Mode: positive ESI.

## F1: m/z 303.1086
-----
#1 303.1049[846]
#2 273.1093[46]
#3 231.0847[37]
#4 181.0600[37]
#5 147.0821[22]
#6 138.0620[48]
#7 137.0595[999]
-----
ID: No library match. Formula candidates: C14H15N4O4+ 0.33. Elutes at 2.2 min.

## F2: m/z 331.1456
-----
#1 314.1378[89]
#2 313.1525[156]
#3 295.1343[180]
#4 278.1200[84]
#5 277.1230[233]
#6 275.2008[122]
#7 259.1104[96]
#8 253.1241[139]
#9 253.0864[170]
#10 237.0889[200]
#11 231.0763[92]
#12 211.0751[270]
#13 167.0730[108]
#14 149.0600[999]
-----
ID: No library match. No confident formula. Elutes at 2.8 min.

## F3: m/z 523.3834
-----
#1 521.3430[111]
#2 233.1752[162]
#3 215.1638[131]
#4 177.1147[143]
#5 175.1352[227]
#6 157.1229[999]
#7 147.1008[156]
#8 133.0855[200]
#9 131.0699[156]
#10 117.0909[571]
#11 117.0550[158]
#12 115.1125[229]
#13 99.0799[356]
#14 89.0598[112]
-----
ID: Best ion formula, uncertain: C27H55O9+. This scan alone may not settle the call. (p = 0.74). Elutes at 6.0 min.

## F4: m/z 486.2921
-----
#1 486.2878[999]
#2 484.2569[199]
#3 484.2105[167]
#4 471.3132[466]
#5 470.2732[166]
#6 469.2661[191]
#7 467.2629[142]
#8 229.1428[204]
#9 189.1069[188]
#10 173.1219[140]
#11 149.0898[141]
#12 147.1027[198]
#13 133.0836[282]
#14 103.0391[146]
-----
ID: The ion is C21H44NO11+. This scan alone may not settle the call. Elutes at 3.5 min.

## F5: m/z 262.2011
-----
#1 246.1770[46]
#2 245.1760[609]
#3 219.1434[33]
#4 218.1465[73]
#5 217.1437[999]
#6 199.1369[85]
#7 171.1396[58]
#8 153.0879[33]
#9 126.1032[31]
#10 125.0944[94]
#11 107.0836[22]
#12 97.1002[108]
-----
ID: Tentatively Diethyl azelate, CCOC(=O)CCCCCCCC(=O)OCC or a related isomer (C13H24O4, [M+NH4]+). Another ion of the same compound would help confirm this. (p = 0.51). Elutes at 5.8 min.

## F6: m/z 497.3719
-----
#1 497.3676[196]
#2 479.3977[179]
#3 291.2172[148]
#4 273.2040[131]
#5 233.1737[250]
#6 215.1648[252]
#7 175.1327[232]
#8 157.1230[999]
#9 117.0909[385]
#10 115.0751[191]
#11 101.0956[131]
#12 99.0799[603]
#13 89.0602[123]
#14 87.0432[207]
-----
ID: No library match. No confident formula. Small ions: 157.1230 C9H17O2+, 89.0602 C4H9O2+, 87.0432 C4H7O2+. Elutes at 7.4 min.

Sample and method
Instrument: maXis
Study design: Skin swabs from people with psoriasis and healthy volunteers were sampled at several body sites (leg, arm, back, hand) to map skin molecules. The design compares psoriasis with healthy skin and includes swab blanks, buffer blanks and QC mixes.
Run type: blank
Dataset: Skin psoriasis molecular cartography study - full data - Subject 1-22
Tags: Skin, Psoriasis
Accession: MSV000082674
